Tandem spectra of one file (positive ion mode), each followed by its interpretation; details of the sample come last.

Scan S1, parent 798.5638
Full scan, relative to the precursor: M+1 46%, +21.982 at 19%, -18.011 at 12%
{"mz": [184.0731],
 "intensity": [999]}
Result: Likely the lipid PC 36:4;O (C44H80NO9P, [M+H]+). Estimated probability 0.77. Retention 543 s. CE 27.5.

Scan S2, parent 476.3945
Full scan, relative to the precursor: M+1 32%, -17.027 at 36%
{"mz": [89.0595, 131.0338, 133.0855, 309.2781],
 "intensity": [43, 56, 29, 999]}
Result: Likely formula C26H50O6 ([M+NH4]+, ion C26H54NO6+). Some main peaks are unassigned, so the spectrum may be mixed. Retention 539 s. CE 27.5.

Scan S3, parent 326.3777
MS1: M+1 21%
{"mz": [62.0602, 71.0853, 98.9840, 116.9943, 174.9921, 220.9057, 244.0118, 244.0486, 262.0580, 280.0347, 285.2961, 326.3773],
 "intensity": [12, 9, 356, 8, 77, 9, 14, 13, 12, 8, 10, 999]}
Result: Ion formula probably C22H48N+. The call may need more than this one scan. Retention 538 s. CE 27.5.

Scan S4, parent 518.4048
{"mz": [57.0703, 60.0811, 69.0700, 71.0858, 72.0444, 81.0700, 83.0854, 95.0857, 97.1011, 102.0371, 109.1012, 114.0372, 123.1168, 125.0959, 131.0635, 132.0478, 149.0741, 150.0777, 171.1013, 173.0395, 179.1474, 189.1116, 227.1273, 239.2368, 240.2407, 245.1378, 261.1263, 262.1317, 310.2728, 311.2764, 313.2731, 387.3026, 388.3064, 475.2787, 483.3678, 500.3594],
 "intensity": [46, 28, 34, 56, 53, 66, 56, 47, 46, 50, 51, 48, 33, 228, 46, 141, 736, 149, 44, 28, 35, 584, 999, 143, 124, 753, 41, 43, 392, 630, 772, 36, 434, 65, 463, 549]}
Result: Composition C28H56NO7+; not identified further. Likely class: Glycerolipids. A better scan would help confirm this. Estimated probability 0.97. The spectrum may be mixed. Retention 536 s. CE 27.5.
Assigned peaks: 57.0703 = C4H9+ | 71.0858 = C5H11+ | 81.0700 = C6H9+ | 83.0854 = C6H11+ | 95.0857 = C7H11+ | 97.1011 = C7H13+ | 109.1012 = C8H13+ | 125.0959 = C8H13O+ | 171.1013 = C9H15O3+ | 189.1116 = C9H17O4+ | 227.1273 = C12H19O4+ | 239.2368 = C16H31O+ | 245.1378 = C12H21O5+ | 310.2728 = C19H36NO2+ | 313.2731 = C19H37O3+ | 388.3064 = C21H42NO5+ | 483.3678 = C28H51O6+ loss of H2O + NH3

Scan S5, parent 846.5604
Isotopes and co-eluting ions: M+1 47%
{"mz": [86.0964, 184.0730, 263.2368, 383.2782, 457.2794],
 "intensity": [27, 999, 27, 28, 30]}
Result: Likely the lipid PC 40:8;O (C48H80NO9P, [M+H]+). Estimated probability 0.71. Retention 535 s. CE 27.5.

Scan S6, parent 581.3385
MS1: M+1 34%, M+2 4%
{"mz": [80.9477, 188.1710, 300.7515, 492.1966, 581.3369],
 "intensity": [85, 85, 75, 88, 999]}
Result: Ion formula probably C29H54KN2O5S+. Another ion of the same compound would help confirm this. Retention 536 s. CE 27.5.

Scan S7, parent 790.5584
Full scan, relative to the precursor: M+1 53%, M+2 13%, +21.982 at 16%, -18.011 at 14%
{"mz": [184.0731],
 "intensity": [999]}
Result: Likely the lipid PC 34:2;O2 (C42H80NO10P, [M+H]+). Estimated probability 0.72. Retention 541 s. CE 27.5.

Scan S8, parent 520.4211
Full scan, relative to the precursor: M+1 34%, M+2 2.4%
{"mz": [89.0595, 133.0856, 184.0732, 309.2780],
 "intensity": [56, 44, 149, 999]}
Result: Likely formula C28H54O7 ([M+NH4]+, ion C28H58NO7+). Some main peaks are unassigned, so the spectrum may be mixed. Retention 541 s. CE 27.5.

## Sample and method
Instrument: Thermo Q Exactive Orbitrap
Study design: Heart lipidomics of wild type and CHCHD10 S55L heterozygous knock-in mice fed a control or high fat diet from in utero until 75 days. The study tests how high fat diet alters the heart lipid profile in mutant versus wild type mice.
Run type: pooled QC
Method: positive mode
Run details: genotype: CHCHD10 S55L Het; material: Heart; treatment: Control Diet
Title: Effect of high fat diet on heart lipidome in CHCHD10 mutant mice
